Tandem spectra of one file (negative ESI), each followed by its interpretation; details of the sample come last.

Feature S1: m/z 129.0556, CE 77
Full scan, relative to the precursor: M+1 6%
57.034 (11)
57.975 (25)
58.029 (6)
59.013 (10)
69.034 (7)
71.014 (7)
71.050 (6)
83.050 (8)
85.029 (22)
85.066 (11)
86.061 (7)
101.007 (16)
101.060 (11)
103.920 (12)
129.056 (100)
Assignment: The ion is C6H9O3-. Confidence 0.99. Eluted at 5.6 min.
Peaks:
  m/z 57.034 C3H5O- (C3H4O2 lost)
  m/z 59.013 C2H3O2- (C4H6O lost)
  m/z 69.034 C4H5O- (C2H4O2 lost)
  m/z 71.014 C3H3O2- (C3H6O lost)
  m/z 71.050 C4H7O- (C2H2O2 lost)
  m/z 83.050 C5H7O- (CH2O2 lost)
  m/z 85.029 C4H5O2- (C2H4O lost)
  m/z 85.066 C5H9O- (CO2 lost)
  m/z 101.060 C5H9O2- (CO lost)
  m/z 129.056 precursor

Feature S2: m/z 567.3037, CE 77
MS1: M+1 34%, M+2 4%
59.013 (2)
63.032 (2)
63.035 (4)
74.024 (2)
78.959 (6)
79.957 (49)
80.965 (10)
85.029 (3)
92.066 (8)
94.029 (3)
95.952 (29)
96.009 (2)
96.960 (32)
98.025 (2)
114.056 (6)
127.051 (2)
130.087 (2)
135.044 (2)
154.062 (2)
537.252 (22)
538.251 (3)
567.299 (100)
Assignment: By mass alone: 114.056 C5H8NO2-, 96.009 C4H2NO2-, 94.029 C5H4NO-, 85.029 C4H5O2-. Eluted at 5.6 min.

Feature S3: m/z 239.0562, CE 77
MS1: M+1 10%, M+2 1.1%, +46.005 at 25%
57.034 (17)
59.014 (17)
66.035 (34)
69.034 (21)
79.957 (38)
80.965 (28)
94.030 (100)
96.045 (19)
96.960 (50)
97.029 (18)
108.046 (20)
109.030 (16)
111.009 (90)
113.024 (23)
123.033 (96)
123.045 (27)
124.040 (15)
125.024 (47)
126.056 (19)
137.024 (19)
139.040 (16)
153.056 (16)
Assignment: Tentative composition C11H11O6-. Confidence 0.79. Eluted at 5.7 min.
Peaks:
  m/z 57.034 C3H5O-
  m/z 59.014 C2H3O2-
  m/z 69.034 C4H5O-
  m/z 97.029 C5H5O2-
  m/z 109.030 C6H5O2-
  m/z 111.009 C5H3O3-
  m/z 113.024 C5H5O3-
  m/z 123.045 C7H7O2-
  m/z 125.024 C6H5O3-
  m/z 137.024 C7H5O3-
  m/z 139.040 C7H7O3-
  m/z 153.056 C8H9O3- (C3H2O3 lost)

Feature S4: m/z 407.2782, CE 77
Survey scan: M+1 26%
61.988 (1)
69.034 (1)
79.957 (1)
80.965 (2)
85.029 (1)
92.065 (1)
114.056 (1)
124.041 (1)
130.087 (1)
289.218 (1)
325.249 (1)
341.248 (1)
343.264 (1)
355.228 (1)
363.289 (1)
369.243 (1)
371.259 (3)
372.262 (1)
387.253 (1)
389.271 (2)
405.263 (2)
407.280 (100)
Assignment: The ion is C24H39O5-. Eluted at 5.7 min.

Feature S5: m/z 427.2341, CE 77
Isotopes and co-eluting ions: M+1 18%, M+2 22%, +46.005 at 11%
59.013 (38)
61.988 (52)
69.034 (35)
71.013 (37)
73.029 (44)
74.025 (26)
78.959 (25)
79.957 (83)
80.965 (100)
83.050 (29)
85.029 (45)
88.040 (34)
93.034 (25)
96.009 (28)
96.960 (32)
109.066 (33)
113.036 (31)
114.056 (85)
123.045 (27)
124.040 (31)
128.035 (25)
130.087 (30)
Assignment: Tentative composition C22H35O8-. Much of the strong signal is not assigned to this ion. Eluted at 5.6 min.

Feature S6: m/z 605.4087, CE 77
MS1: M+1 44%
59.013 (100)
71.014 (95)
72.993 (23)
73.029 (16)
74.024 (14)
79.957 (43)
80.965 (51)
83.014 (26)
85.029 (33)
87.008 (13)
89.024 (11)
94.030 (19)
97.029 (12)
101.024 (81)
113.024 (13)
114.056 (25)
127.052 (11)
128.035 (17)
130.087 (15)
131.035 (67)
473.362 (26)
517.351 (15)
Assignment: By mass alone: 131.035 C5H7O4-, 130.087 C6H12NO2-, 128.035 C5H6NO3-, 127.052 C5H7N2O2-, 114.056 C5H8NO2-, 113.024 C5H5O3-, 101.024 C4H5O3-, 94.030 C5H4NO-, 89.024 C3H5O3-, 87.008 C3H3O3-, 85.029 C4H5O2-, 83.014 C4H3O2-, 74.024 C2H4NO2-, 73.029 C3H5O2-, 72.993 C2HO3-, 71.014 C3H3O2-, 59.013 C2H3O2-. Eluted at 5.7 min.

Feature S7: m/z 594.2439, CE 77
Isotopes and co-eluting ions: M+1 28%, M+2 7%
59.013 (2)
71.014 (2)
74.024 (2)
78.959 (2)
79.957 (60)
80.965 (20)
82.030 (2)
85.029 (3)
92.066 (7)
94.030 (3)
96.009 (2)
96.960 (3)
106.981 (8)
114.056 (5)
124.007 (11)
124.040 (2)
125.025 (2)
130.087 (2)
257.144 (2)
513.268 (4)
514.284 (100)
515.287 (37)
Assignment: Likely formula C26H45NO10S2 ([M-H]-, ion C26H44NO10S2-). Likely class: Steroids and steroid derivatives. Confidence 0.82. Eluted at 5.6 min.
Possible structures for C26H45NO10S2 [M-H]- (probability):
  CC(CCC(=O)NCCS(=O)(=O)O)C1CCC2C3C(OS(=O)(=O)O)CC4CC(O)CCC4(C)C3CC(O)C12C: 13%
  CC(CCC(=O)NCCS(=O)(=O)O)C1CCC2C3C(OS(=O)(=O)O)C(O)C4CC(O)CCC4(C)C3CCC12C: 11%
  3-Sulfocholyltaurine, CC(CCC(=O)NCCS(=O)(=O)O)C1CCC2C3C(O)CC4CC(OS(=O)(=O)O)CCC4(C)C3CC(O)C12C: 10%
  none of these: 66%
Peaks:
  m/z 80.965 HO3S-
  m/z 106.981 C2H3O3S-
  m/z 114.056 C5H8NO2-
  m/z 124.007 C2H6NO3S-
  m/z 514.284 C26H44NO7S- (SO3 lost)

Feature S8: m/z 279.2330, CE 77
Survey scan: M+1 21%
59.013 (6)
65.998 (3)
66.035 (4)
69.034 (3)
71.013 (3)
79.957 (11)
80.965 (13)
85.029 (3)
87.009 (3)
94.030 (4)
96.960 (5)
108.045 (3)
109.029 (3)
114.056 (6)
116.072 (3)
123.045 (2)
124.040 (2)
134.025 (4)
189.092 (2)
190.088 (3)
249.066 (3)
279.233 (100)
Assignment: The ion is C18H31O2-. May be an in-source fragment. Eluted at 5.6 min.

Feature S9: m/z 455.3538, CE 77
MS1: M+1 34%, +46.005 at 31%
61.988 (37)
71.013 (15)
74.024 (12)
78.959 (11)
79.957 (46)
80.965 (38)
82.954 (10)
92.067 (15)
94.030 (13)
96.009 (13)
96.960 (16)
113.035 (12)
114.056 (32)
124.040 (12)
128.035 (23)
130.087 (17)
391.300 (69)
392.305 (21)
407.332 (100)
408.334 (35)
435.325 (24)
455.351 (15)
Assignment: The ion is C30H47O3-. Much of the strong signal is not assigned to this ion. Eluted at 5.7 min.

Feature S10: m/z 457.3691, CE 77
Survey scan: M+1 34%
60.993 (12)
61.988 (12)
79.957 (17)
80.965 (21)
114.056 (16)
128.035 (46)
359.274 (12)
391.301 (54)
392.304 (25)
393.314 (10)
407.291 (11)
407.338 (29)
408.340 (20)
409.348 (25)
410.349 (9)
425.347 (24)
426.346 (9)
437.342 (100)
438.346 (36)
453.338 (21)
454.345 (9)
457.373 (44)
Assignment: The ion is C30H49O3-. Eluted at 5.7 min.

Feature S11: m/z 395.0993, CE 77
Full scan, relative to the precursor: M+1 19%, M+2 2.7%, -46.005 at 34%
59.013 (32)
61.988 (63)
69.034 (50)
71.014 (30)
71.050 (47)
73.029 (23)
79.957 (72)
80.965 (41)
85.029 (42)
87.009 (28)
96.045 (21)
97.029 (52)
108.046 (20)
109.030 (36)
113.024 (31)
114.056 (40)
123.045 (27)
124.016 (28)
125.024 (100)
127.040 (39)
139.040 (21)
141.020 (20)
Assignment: By mass alone: 141.020 C6H5O4-, 139.040 C7H7O3-, 127.040 C6H7O3-, 125.024 C6H5O3-, 123.045 C7H7O2-, 114.056 C5H8NO2-, 113.024 C5H5O3-, 109.030 C6H5O2-, 108.046 C6H6NO-, 97.029 C5H5O2-, 96.045 C5H6NO-, 87.009 C3H3O3-, 85.029 C4H5O2-, 73.029 C3H5O2-, 71.050 C4H7O-, 71.014 C3H3O2-, 69.034 C4H5O-, 59.013 C2H3O2-. Eluted at 5.7 min.

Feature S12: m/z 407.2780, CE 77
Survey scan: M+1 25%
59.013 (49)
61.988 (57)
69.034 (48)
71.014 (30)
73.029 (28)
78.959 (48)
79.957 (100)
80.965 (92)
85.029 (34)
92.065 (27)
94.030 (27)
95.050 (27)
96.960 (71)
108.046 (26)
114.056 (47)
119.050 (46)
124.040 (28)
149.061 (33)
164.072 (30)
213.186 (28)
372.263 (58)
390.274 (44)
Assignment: The ion is C24H39O5-. A better scan would help confirm this. Much of the strong signal is not assigned to this ion. Eluted at 5.7 min.

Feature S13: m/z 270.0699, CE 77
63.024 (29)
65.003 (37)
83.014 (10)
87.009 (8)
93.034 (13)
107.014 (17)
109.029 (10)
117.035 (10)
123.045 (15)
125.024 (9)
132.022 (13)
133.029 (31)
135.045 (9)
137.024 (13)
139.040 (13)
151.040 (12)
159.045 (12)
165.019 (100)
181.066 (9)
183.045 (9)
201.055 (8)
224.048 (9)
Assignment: By mass alone: 87.009 C3H3O3-, 83.014 C4H3O2-, 63.024 C5H3-. The spectrum may be mixed. Eluted at 5.7 min.

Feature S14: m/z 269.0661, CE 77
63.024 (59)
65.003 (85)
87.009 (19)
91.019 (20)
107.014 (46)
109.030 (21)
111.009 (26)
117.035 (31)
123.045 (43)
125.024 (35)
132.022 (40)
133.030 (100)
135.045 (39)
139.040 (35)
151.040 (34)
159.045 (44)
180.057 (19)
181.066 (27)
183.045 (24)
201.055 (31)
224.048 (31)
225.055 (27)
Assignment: Tentative composition C12H13O7-. Confidence 0.61. The spectrum may be mixed. Eluted at 5.7 min.
Peaks:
  m/z 63.024 C5H3-
  m/z 65.003 C4HO-
  m/z 87.009 C3H3O3-
  m/z 109.030 C6H5O2-
  m/z 111.009 C5H3O3-
  m/z 117.035 C8H5O-
  m/z 123.045 C7H7O2-
  m/z 125.024 C6H5O3-
  m/z 133.030 C8H5O2-
  m/z 135.045 C8H7O2-
  m/z 139.040 C7H7O3-
  m/z 151.040 C8H7O3-
  m/z 159.045 C10H7O2-

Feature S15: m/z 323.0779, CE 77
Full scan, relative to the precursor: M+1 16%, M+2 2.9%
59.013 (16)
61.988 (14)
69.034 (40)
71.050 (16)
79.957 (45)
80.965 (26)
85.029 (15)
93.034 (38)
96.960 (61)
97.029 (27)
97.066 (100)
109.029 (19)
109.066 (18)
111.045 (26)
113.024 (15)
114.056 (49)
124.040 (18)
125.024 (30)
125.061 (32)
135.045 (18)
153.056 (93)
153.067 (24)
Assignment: By mass alone: 153.067 C7H9N2O2-, 153.056 C8H9O3-, 125.061 C7H9O2-, 125.024 C6H5O3-, 124.040 C6H6NO2-, 114.056 C5H8NO2-, 113.024 C5H5O3-, 111.045 C6H7O2-, 109.066 C7H9O-, 109.029 C6H5O2-, 97.066 C6H9O-, 97.029 C5H5O2-, 93.034 C6H5O-, 85.029 C4H5O2-, 71.050 C4H7O-, 69.034 C4H5O-, 59.013 C2H3O2-. Eluted at 5.7 min.

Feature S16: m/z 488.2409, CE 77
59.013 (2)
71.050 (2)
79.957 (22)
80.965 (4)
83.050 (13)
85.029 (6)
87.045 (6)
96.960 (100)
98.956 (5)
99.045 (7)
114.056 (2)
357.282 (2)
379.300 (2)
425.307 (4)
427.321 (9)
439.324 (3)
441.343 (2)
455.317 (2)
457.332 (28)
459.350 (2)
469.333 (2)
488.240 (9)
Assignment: By mass alone: 99.045 C5H7O2-, 87.045 C4H7O2-, 85.029 C4H5O2-, 83.050 C5H7O-. The spectrum may be mixed. Eluted at 5.7 min.

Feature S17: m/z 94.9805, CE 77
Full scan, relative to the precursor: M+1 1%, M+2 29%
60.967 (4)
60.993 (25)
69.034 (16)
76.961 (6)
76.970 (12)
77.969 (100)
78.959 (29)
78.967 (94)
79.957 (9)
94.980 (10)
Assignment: Likely inorganic or metal-containing ion. Confidence 0.80. Eluted at 5.6 min.

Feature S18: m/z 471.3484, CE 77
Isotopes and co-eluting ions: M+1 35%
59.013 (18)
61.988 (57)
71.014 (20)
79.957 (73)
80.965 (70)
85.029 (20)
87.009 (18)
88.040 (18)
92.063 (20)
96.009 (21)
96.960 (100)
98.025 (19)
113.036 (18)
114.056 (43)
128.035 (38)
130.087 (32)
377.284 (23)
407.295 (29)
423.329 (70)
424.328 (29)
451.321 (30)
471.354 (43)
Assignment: Tentative composition C30H47O4-. Much of the strong signal is not assigned to this ion. Eluted at 5.7 min.

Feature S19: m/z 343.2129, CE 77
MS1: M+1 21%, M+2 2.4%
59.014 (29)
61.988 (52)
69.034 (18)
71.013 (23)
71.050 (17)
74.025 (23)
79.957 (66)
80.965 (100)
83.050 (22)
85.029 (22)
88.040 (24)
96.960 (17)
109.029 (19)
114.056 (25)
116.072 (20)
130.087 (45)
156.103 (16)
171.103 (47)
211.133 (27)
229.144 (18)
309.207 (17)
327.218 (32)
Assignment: The ion is C18H31O6-. Much of the strong signal is not assigned to this ion. Eluted at 5.7 min.

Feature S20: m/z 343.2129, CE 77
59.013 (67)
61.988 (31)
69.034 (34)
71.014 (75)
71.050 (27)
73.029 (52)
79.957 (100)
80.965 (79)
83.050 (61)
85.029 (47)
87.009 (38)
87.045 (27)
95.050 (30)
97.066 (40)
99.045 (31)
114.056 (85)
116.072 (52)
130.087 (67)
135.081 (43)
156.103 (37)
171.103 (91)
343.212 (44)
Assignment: The ion is C18H31O6-. Confidence 0.99. The spectrum may be mixed. Eluted at 5.7 min.
Peaks:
  m/z 59.013 C2H3O2-
  m/z 69.034 C4H5O-
  m/z 71.014 C3H3O2-
  m/z 71.050 C4H7O-
  m/z 73.029 C3H5O2-
  m/z 83.050 C5H7O-
  m/z 85.029 C4H5O2-
  m/z 87.009 C3H3O3-
  m/z 87.045 C4H7O2-
  m/z 95.050 C6H7O-
  m/z 97.066 C6H9O-
  m/z 99.045 C5H7O2-
  m/z 135.081 C9H11O-
  m/z 171.103 C9H15O3-
  m/z 343.212 precursor

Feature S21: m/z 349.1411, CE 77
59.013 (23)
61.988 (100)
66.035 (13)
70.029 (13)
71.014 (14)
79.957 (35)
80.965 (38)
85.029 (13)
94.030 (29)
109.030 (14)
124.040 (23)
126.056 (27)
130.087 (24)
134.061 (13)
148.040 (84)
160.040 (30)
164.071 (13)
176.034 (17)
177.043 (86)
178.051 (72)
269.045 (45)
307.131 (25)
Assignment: By mass alone: 130.087 C6H12NO2-, 126.056 C6H8NO2-, 124.040 C6H6NO2-, 109.030 C6H5O2-, 94.030 C5H4NO-, 85.029 C4H5O2-, 71.014 C3H3O2-, 70.029 C3H4NO-, 66.035 C4H4N-, 59.013 C2H3O2-. Ranked ion formulas (unconfirmed): C17H21N2O6- 0.14. The spectrum may be mixed. Eluted at 5.7 min.

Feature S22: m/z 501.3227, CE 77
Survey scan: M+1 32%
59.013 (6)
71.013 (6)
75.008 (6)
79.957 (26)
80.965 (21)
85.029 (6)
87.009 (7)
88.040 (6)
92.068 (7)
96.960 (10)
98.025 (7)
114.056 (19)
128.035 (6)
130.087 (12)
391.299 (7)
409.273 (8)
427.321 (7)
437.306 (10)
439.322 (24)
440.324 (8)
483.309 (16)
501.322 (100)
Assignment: The ion is C30H45O6-. Eluted at 5.7 min.

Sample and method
Organism listed for the study: Mus musculus
Acquired on: Thermo Q Exactive Orbitrap
Preparation in this study: Stool homogenized in 50% acetonitrile, extracted with cold methanol containing labelled internal standards; 10 uL injected on HILIC (ZIC-pHILIC) LC-MS, Q Exactive Orbitrap, full scan with polarity switching, 85-1275 m/z; IDEOM processing.
Study design: Germ-free NOD mice were colonized with stool microbiota from human trial participants who did or did not respond to short-chain fatty acid biotherapy. Stool metabolomes of the pups were compared between mice receiving responder and non-responder microbiota.
Run details: material: Feces; chromatography: HILIC; Merck SeQuant ZIC-pHILIC (150 x 2.1mm,5um)
Data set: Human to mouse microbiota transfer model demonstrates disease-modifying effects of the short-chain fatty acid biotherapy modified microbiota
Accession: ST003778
